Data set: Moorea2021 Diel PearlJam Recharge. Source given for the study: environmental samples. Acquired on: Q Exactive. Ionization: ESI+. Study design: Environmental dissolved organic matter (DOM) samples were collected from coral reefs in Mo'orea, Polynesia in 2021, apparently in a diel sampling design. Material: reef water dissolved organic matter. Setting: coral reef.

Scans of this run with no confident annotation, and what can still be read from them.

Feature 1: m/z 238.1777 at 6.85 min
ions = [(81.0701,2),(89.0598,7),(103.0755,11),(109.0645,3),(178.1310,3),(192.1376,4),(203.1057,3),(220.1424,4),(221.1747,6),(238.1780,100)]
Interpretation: Ion C12H25NNaO2+, likely [M+Na]+ of C12H25NO2; structure open. Another ion of the same compound would help confirm this.
Annotated peaks: 81.0701 C6H9+ (C6H16NNaO2 lost) | 103.0755 C5H11O2+ (C7H14NNa lost) | 109.0645 C7H9O+ (C5H16NNaO lost) | 238.1780 precursor

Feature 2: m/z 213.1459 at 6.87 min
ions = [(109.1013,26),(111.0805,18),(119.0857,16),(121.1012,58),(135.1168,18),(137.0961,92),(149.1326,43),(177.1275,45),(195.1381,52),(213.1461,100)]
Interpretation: Composition C10H22NaO3+; not identified further. Another ion of the same compound would help confirm this.

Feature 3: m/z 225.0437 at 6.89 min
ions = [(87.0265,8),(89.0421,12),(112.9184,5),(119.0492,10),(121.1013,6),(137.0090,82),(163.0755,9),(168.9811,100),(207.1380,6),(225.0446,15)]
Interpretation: Neutral losses: C4H8 to 168.9811.
